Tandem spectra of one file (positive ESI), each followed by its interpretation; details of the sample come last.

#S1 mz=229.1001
**top (over 50%)** 181.0971 [C9H13N2O2+ (loss of CH4S)]
**mid (5 to 20%)** 125.0699 [C6H9N2O+] / 182.0989 / 229.0987 [C10H17N2O2S+ (precursor)]
**low (up to 5%)** 153.1019
Annotation: [M+H]+ of C10H16N2O2S; a weak lead is cyclo(methionylpropyl), CSCCC1NC(=O)C2CCCN2C1=O or something close to it. RT = 2.1 min.
Ranked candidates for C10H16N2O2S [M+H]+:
cyclo(methionylpropyl), CSCCC1NC(=O)C2CCCN2C1=O (0.60)
something else (0.40)

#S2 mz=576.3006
**top (over 50%)** 314.1695 [C14H24N3O5+] / 576.3027 [C28H42N5O8+ (precursor)]
**high (20 to 50%)** 110.0706 [C5H8N3+] / 155.0912 [C6H11N4O+] / 217.1162 [C9H17N2O4+] / 235.1185 [C11H15N4O2+] / 266.1243 [C11H16N5O3+] / 363.1739 [C15H27N2O8+] / 419.7181
**mid (5 to 20%)** 120.0463 / 120.0804 [C8H10N+] / 229.1546 [C11H21N2O3+] / 245.1272 [C14H17N2O2+] / 249.0980 [C11H13N4O3+] / 315.1724 / 331.1601 [C13H23N4O6+] / 468.2461 / 573.3154
Annotation: Tentative composition C28H42N5O8+. This scan alone may not settle the call. RT = 2.1 min

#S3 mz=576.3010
**top (over 50%)** 314.1716 / 576.2997 [C28H42N5O8+ (precursor)]
**high (20 to 50%)** 110.0705 [C5H8N3+] / 155.0917 [C6H11N4O+] / 217.1188 [C9H17N2O4+] / 266.1262 [C16H16N3O+] / 315.1727 / 419.7205
**mid (5 to 20%)** 120.0487 / 229.1521 / 235.1196 / 245.1288 [C14H17N2O2+] / 350.1385 / 363.1798 [C20H27O6+] / 376.1876 [C19H26N3O5+] / 420.2218 [C20H30N5O5+] / 468.2451 / 573.3068
Annotation: Tentative composition C28H42N5O8+. This scan alone may not settle the call. RT = 2.1 min

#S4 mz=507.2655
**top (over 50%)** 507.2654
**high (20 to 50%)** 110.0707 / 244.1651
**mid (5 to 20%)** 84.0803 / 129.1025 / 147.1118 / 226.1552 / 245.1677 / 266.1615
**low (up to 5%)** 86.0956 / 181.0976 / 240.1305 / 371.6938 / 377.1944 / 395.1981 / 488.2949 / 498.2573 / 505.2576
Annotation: Small ions: 147.1118 C6H15N2O2+, 129.1025 C6H13N2O+, 86.0956 C5H12N+, 84.0803 C5H10N+. Commonly read as 84.0803 (lysine or pipecolate immonium), though other structures fit. RT = 2.2 min

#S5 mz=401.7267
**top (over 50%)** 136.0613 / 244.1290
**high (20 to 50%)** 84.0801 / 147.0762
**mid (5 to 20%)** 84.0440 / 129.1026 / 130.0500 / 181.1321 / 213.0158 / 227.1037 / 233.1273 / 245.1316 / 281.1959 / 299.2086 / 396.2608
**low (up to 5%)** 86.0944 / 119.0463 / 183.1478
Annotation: Small ions: 130.0500 C5H8NO3+, 129.1026 C6H13N2O+, 84.0801 C5H10N+, 84.0440 C4H6NO+. Commonly read as 84.0801 (lysine or pipecolate immonium), though other structures fit. RT = 2.2 min

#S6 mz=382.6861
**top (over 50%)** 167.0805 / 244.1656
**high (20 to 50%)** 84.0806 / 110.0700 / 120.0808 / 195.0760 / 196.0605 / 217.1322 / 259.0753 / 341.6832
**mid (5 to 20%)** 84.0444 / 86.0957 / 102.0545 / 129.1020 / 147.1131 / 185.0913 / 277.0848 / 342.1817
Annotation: Small ions: 120.0808 C8H10N+, 102.0545 C4H8NO2+, 86.0957 C5H12N+, 84.0806 C5H10N+, 84.0444 C4H6NO+. Commonly read as 120.0808 (phenylalanine immonium), 86.0957 (leucine or isoleucine immonium), 84.0806 (lysine or pipecolate immonium), though other structures fit. RT = 2.2 min

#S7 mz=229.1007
**top (over 50%)** 181.0971 [C9H13N2O2+ (loss of CH4S)] / 184.0438
**high (20 to 50%)** 125.0700 [C6H9N2O+] / 158.0968
**mid (5 to 20%)** 84.0800 [C5H10N+] / 86.0937 / 129.1030 / 130.0617 / 154.0640 / 157.0891 / 168.0807 / 183.1070 / 185.0452 / 188.0627 / 214.0816 / 229.0987 [C10H17N2O2S+ (precursor)]
**low (up to 5%)** 84.0429 [C4H6NO+] / 110.0705
Annotation: [M+H]+ of C10H16N2O2S; a weak lead is cyclo(methionylpropyl), CSCCC1NC(=O)C2CCCN2C1=O or something close to it. Likely class: Carboxylic acids and derivatives. This scan alone may not settle the call. RT = 2.2 min.
Ranked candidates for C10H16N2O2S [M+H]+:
cyclo(methionylpropyl), CSCCC1NC(=O)C2CCCN2C1=O (0.58)
something else (0.42)

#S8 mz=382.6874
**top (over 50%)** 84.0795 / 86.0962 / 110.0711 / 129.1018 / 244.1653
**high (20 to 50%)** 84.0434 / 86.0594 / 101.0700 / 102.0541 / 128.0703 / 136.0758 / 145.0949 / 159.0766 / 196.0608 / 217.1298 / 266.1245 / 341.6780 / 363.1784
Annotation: Small ions: 136.0758 C8H10NO+, 102.0541 C4H8NO2+, 101.0700 C4H9N2O+, 86.0962 C5H12N+, 86.0594 C4H8NO+, 84.0795 C5H10N+. Commonly read as 136.0758 (tyrosine immonium), 86.0962 (leucine or isoleucine immonium), 84.0795 (lysine or pipecolate immonium), though other structures fit. RT = 2.2 min

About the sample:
Source given for the study: Homo sapiens
Instrument: maXis
Preparation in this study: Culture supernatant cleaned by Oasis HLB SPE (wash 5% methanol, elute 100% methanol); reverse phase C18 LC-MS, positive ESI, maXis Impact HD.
This injection: strain: Propionibacterium acnes HL036PA1; setting: anaerobic; extract: SPE, 100% methanol elution; medium: reinforced clostridial medium; method: C18 reverse phase, positive ESI, maXis Impact HD; material: culture supernatant
Data set: HMP cultures full set
Keywords: bacteria, cultures, gut
